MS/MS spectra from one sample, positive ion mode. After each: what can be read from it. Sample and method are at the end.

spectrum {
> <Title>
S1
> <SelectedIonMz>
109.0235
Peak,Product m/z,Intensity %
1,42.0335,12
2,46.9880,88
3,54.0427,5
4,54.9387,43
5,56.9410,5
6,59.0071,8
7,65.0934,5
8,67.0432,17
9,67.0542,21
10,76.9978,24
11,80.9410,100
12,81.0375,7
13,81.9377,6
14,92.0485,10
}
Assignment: Losses from the precursor: CH4O to 76.9978. Low-mass fragments fit 42.0335 C2H4N+. No formula scored well. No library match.

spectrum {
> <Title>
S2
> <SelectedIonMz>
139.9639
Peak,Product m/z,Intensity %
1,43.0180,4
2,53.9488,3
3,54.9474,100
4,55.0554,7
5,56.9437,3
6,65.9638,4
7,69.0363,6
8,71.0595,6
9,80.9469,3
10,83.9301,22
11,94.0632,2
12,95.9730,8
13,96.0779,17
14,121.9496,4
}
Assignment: Reads as inorganic or metal-containing ion.

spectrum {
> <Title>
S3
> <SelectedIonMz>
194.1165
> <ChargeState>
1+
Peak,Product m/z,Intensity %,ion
1,53.9422,3,
2,55.9339,4,
3,58.0650,26,C3H8N+ loss of C8H8O2
4,59.0734,26,
5,98.0974,5,C6H12N+ loss of C5H4O2
6,107.0468,39,
7,119.0714,19,
8,122.9684,5,
9,133.9070,20,
10,134.8910,18,
11,135.0435,100,C8H7O2+ loss of C3H9N
12,145.8996,16,
13,149.9152,6,
14,152.9026,23,
}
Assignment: Tentative composition C11H16NO2+.

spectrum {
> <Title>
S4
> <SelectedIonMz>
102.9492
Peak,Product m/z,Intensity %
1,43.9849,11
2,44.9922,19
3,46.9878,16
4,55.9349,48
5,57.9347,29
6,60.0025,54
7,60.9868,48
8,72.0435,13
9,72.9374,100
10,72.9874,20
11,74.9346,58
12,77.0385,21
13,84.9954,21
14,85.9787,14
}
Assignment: Losses from the precursor: CH2O to 72.9374. No formula scored well. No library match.

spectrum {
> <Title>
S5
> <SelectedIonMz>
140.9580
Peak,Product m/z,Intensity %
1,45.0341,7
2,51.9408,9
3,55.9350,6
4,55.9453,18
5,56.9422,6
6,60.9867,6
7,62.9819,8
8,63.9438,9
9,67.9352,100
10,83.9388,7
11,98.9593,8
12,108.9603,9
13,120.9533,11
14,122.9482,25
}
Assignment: Reads as inorganic or metal-containing ion.

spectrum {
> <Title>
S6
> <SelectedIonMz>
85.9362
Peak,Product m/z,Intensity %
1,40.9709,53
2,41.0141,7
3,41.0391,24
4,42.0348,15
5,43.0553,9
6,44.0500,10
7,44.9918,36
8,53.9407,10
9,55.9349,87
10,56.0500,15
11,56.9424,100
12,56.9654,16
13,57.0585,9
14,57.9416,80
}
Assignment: Losses from the precursor: CO to 57.9416. No formula scored well. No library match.

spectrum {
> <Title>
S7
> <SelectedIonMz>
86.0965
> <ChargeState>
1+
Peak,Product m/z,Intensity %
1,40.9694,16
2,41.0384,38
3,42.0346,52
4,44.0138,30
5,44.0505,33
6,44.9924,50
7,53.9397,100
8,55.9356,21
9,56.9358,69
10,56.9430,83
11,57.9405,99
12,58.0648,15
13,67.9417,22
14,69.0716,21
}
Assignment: Ion C5H12N+, likely [M+H]+ of C5H11N; structure open. Much of the strong signal is not assigned to this ion.

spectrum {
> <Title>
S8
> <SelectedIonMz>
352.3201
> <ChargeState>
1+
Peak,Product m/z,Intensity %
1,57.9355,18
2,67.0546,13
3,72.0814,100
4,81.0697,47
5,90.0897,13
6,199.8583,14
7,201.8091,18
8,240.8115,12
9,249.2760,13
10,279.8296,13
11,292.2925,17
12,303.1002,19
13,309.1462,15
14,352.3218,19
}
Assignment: Tentative composition C22H42NO2+. Much of the strong signal is not assigned to this ion.

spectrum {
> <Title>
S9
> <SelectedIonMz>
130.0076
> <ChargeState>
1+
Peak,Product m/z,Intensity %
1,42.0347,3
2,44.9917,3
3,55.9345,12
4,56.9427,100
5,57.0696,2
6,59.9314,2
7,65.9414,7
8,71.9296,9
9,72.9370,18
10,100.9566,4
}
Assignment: Reads as inorganic or metal-containing ion.

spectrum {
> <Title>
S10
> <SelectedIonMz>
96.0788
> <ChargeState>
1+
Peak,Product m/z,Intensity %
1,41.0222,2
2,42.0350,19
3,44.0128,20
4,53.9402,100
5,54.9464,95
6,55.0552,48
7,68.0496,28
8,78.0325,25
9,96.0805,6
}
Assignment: No formula scored well. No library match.

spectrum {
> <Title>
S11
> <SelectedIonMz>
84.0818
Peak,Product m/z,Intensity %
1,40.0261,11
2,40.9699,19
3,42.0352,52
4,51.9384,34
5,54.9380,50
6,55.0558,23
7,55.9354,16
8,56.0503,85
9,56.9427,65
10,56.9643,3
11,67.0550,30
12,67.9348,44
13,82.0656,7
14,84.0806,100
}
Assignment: Ion C5H10N+, likely [M+H]+ of C5H9N; structure open.

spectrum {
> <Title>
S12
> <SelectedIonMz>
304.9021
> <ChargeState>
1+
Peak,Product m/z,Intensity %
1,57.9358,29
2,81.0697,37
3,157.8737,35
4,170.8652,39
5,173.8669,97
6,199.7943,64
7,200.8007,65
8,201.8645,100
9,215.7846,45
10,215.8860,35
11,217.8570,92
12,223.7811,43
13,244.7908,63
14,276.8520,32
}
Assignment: Low-mass fragments fit 81.0697 C6H9+. No formula scored well. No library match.

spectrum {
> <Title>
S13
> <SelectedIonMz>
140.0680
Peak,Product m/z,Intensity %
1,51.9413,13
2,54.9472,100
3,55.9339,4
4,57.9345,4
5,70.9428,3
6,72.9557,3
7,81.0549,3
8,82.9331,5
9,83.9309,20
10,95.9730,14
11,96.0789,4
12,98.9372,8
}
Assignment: Reads as inorganic or metal-containing ion.

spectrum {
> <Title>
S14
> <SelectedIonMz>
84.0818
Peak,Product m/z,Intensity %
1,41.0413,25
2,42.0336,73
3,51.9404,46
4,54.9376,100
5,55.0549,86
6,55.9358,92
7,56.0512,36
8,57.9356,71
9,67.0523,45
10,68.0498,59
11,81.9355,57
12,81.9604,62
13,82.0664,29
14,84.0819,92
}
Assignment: Losses from the precursor: C2H4 to 56.0512, C3H6 to 42.0336. Low-mass fragments fit 68.0498 C4H6N+, 55.0549 C4H7+, 42.0336 C2H4N+. No formula scored well. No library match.

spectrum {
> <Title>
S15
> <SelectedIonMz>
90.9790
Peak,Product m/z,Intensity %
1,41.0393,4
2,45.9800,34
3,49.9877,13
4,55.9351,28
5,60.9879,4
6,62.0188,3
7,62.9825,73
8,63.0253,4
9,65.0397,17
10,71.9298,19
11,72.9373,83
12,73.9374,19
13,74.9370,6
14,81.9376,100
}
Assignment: Reads as inorganic or metal-containing ion.

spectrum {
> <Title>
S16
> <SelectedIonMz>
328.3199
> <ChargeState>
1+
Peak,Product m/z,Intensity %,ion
1,71.0858,11,C5H11+
2,72.0813,100,C4H10N+
3,97.9680,9,
4,98.9836,12,
5,164.8722,13,
6,173.8684,13,
7,212.8950,12,
8,230.8176,12,
9,233.8362,19,
10,247.7839,10,
11,253.7878,10,
12,268.2649,9,C17H34NO+ loss of C3H8O
13,283.2628,28,C18H35O2+ loss of C2H7N
14,328.3210,24,C20H42NO2+ precursor
}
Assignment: Tentative composition C20H42NO2+.

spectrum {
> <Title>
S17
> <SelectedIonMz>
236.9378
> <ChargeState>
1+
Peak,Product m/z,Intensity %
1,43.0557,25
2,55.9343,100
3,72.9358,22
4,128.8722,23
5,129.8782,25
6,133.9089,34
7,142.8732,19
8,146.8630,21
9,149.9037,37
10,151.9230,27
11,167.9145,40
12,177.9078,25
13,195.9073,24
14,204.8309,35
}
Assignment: No formula scored well. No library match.

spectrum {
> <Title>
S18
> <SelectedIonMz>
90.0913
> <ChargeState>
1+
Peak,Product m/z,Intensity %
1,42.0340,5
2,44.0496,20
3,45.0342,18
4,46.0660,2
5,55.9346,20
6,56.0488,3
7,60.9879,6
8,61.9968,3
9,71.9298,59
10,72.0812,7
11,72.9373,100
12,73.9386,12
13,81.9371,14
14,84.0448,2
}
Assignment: Composition C4H12NO+; not identified further. Much of the strong signal is not assigned to this ion.

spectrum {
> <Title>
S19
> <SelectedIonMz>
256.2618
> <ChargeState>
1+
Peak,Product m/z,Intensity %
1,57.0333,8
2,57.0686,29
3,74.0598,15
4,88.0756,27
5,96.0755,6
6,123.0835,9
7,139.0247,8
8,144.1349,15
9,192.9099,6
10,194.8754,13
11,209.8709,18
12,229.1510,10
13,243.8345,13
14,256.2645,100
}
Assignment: Low-mass fragments fit 88.0756 C4H10NO+, 74.0598 C3H8NO+, 57.0686 C4H9+, 57.0333 C3H5O+. No formula scored well. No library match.

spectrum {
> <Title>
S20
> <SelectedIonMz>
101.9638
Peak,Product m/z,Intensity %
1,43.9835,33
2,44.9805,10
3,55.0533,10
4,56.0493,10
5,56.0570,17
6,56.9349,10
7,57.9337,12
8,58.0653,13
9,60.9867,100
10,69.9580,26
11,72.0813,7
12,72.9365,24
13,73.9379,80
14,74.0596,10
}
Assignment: Reads as inorganic or metal-containing ion.

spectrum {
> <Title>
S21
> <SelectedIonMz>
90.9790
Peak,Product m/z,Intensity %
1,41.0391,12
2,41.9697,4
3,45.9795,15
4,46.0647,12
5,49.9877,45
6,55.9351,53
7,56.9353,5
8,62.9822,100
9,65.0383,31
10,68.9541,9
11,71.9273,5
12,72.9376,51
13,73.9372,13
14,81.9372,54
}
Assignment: Reads as inorganic or metal-containing ion.

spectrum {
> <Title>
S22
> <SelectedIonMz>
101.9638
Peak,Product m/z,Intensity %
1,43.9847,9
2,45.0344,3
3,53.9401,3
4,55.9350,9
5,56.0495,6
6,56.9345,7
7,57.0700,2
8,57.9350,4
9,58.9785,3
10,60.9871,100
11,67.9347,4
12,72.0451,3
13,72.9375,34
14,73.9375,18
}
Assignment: Reads as inorganic or metal-containing ion.

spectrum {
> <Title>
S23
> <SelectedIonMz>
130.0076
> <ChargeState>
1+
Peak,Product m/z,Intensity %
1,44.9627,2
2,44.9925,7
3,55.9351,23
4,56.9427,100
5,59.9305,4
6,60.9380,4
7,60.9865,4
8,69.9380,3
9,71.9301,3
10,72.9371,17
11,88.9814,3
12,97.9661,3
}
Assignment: Reads as inorganic or metal-containing ion.

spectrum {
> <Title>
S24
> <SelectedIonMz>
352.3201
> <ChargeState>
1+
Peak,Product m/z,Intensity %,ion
1,57.0717,9,
2,72.0817,100,C4H10N+
3,81.0701,16,C6H9+
4,90.0913,14,C4H12NO+
5,201.8032,11,
6,216.8744,10,
7,261.8423,39,
8,282.7528,9,
9,287.7578,9,
10,293.7507,9,
11,298.7387,9,
12,307.2591,18,
13,311.1642,24,
14,352.3181,30,C22H42NO2+ precursor
}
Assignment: Tentative composition C22H42NO2+.
Ranked candidates for C22H41NO2 [M+H]+: 2-(dimethylamino)ethyl (9Z,12Z)-octadeca-9,12-dienoate, CCCCCC=CCC=CCCCCCCCC(=O)OCCN(C)C: 13%; other: 87%

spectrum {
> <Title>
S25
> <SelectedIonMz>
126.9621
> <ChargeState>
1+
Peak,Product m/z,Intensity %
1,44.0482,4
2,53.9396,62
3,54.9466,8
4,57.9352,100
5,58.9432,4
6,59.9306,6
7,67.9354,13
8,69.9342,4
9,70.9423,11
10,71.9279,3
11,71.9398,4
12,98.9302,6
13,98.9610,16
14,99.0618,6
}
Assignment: Reads as inorganic or metal-containing ion.

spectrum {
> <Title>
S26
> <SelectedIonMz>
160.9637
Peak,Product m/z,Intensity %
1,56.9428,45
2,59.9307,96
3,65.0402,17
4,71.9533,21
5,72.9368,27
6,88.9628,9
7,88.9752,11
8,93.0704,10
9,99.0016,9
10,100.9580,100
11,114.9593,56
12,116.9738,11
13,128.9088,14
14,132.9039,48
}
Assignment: Reads as inorganic or metal-containing ion.

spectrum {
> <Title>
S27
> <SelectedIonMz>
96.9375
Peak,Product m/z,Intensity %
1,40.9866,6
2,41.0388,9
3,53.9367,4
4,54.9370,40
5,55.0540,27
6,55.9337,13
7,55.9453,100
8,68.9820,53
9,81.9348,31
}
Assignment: Reads as inorganic or metal-containing ion.

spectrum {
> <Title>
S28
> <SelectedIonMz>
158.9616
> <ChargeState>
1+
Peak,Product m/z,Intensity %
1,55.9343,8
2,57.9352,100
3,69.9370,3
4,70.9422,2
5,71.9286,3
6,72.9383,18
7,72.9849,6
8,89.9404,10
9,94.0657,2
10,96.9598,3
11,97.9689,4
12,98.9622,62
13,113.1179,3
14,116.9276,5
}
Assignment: Reads as inorganic or metal-containing ion.

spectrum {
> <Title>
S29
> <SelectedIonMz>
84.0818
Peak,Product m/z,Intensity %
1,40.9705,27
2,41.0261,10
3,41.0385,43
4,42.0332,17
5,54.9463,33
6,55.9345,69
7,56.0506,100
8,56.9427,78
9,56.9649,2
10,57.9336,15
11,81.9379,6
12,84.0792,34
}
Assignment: Losses from the precursor: C2H4 to 56.0506. Low-mass fragments fit 42.0332 C2H4N+, 41.0385 C3H5+. No formula scored well. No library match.

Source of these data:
Sample origin: Homo sapiens
Instrument: 6545 Q-TOF LC/MS
Data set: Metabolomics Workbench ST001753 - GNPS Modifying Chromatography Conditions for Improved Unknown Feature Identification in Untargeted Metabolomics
